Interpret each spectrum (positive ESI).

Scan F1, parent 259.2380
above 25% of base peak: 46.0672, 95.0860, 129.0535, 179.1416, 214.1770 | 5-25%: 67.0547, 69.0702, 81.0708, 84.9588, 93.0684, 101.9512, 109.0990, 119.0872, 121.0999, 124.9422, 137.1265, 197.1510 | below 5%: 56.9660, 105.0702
Low-mass fragments fit 95.0860 C7H11+, 81.0708 C6H9+, 69.0702 C5H9+, 67.0547 C5H7+. Observed at 4.7 min.

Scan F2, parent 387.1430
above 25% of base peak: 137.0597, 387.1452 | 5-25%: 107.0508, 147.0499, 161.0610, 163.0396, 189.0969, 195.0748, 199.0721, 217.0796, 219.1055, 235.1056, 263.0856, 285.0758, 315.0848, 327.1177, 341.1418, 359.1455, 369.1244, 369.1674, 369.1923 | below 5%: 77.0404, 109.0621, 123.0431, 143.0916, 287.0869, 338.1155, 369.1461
Composition C21H23O7+; not identified further. This scan alone may not settle the call. Observed at 4.7 min.

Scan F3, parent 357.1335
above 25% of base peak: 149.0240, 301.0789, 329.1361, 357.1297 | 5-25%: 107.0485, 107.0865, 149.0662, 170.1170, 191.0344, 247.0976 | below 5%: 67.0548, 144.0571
Ion C20H21O6+, likely [M+H]+ of C20H20O6; structure open. This scan alone may not settle the call. Observed at 5.0 min.

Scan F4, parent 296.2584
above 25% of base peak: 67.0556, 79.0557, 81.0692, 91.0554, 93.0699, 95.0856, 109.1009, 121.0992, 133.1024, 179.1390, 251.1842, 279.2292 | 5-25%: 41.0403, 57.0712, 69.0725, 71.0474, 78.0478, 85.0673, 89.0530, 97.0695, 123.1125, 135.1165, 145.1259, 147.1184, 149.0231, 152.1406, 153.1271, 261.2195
Assigned ions: 109.1009 C8H13+, 95.0856 C7H11+, 81.0692 C6H9+. Tentatively the lipid FA 18:3 (C18H30O2, [M+NH4]+). Observed at 5.0 min.

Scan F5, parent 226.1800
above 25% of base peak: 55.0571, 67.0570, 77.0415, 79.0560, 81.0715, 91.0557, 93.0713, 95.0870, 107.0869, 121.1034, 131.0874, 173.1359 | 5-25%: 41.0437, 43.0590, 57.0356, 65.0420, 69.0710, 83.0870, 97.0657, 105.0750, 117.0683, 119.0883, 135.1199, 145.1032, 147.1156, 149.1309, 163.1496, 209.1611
Composition C13H24NO2+; not identified further. This scan alone may not settle the call. Some main peaks are unassigned, so the spectrum may be mixed. Observed at 4.8 min.

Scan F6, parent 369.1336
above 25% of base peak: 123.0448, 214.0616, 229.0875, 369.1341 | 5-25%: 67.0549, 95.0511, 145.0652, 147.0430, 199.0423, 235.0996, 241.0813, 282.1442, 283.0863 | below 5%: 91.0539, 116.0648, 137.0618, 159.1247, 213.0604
Ion formula probably C21H21O6+. Another ion of the same compound would help confirm this. Observed at 4.9 min.

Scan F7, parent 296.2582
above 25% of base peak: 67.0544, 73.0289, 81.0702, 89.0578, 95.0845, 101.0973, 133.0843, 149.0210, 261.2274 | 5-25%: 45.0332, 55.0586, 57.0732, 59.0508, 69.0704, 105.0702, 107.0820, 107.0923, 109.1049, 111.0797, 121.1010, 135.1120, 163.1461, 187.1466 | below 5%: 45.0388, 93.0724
Ion formula probably C18H34NO2+. This scan alone may not settle the call. Some main peaks are unassigned, so the spectrum may be mixed. Observed at 4.8 min.

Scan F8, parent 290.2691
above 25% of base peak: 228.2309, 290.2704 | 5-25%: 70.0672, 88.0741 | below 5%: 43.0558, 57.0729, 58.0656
Tentatively 2-[decyl-[2-(2-hydroxyethoxy)ethyl]amino]ethanol, CCCCCCCCCCN(CCO)CCOCCO or a related isomer (C16H35NO3, [M+H]+). Likely class: Organonitrogen compounds. Observed at 4.9 min.
Possible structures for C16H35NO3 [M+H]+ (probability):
2-[decyl-[2-(2-hydroxyethoxy)ethyl]amino]ethanol, CCCCCCCCCCN(CCO)CCOCCO 68%
none of these 32%

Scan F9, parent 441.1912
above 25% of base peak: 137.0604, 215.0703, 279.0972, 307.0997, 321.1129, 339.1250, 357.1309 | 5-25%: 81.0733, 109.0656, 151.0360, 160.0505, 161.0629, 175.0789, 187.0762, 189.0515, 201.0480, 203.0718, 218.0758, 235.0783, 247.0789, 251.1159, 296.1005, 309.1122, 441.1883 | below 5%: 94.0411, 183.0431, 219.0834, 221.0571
Ion C25H29O7+, likely [M+H]+ of C25H28O7; structure open. This scan alone may not settle the call. Observed at 4.9 min.
Possible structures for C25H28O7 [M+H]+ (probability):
COc1cc(C2Oc3c(OC)cc(C=CC=O)cc3C2COC(=O)CC(C)C)ccc1O 36%
none of these 64%

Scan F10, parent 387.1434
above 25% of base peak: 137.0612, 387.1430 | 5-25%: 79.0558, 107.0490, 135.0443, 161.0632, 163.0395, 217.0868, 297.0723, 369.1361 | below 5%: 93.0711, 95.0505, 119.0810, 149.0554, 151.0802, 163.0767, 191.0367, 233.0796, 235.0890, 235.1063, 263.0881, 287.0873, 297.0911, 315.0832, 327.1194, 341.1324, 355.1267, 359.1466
Ion C21H23O7+, likely [M+H]+ of C21H22O7; structure open. Observed at 4.9 min.

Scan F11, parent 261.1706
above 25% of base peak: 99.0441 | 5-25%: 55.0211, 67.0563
Ion formula probably C13H25O5+. Observed at 5.0 min.
Possible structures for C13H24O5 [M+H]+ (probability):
2-(2-butoxy-2-ethoxyethoxy)ethyl prop-2-enoate, C=CC(=O)OCCOCC(OCC)OCCCC 14%
2-(4-propoxybutoxymethoxy)ethyl prop-2-enoate, C=CC(=O)OCCOCOCCCCOCCC 5%
2-[2-(1-butoxyethoxy)ethoxy]ethyl prop-2-enoate, C=CC(=O)OCCOCCOC(C)OCCCC 3%
none of these 78%

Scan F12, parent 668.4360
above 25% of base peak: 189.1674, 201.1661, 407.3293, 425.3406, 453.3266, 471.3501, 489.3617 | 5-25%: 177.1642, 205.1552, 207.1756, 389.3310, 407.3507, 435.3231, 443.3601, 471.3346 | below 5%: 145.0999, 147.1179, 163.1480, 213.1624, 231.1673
Ion formula probably C36H62NO10+. Likely class: Prenol lipids. Observed at 4.8 min.

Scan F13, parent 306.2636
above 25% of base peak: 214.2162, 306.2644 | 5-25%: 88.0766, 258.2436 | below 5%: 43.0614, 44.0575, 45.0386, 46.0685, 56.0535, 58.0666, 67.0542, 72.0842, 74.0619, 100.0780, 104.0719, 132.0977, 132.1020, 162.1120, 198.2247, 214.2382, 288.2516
Ion formula probably C16H36NO4+. Observed at 5.0 min.
Possible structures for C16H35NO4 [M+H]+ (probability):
3-[decyl(2,3-dihydroxypropyl)amino]propane-1,2-diol, CCCCCCCCCCN(CC(O)CO)CC(O)CO 9%
CCCCCCCCCC[N+]([O-])(CCO)CCOCCO (in silico) 6%
none of these 85%

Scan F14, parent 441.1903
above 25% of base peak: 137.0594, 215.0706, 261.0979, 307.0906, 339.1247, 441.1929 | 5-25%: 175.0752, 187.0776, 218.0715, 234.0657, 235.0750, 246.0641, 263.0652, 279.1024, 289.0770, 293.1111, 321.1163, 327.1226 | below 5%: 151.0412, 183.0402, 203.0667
Ion formula probably C25H29O7+. Observed at 5.0 min.
Possible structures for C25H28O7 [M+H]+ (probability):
COc1cc(C2Oc3c(OC)cc(C=CC=O)cc3C2COC(=O)CC(C)C)ccc1O 44%
none of these 56%

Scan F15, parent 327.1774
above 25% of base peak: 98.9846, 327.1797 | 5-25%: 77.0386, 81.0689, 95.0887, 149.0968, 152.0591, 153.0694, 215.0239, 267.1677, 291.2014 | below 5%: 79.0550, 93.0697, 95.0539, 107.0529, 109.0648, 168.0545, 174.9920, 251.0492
Ion formula probably C15H28NaO6+. Another ion of the same compound would help confirm this. Observed at 4.9 min.

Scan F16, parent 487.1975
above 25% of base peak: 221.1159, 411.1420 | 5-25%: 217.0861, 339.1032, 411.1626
Ion formula probably C21H34NaO11+. What was isolated is the M+2 isotope of that ion. Observed at 4.6 min.

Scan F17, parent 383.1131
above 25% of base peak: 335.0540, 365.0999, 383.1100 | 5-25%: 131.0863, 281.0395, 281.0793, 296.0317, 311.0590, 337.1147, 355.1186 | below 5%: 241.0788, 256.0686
Assigned ions: 365.0999 C21H17O6+, 335.0540 C19H11O6+. Ion formula probably C21H19O7+. Observed at 4.6 min.

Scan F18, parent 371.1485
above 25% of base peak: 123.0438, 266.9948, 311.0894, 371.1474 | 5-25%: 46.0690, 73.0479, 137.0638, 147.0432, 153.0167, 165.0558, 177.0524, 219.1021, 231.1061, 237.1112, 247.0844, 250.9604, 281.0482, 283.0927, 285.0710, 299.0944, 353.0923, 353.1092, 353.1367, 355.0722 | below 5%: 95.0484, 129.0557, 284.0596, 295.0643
Ion formula probably C21H23O6+. Observed at 4.7 min.

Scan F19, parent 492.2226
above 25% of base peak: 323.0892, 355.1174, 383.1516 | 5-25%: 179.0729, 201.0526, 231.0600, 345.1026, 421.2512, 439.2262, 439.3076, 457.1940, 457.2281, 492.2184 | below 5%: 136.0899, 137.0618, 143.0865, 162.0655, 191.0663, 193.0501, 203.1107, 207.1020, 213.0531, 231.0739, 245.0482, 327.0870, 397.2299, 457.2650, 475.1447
Composition C25H34NO9+; not identified further. This scan alone may not settle the call. Some main peaks are unassigned, so the spectrum may be mixed. Observed at 4.8 min.

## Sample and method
Source given for the study: unidentified soil organisms
Instrument: TripleTOF 5600
Material: soil
Method: positive mode, TripleTOF 5600
Title: Nitrogen deposition soil samples
Accession: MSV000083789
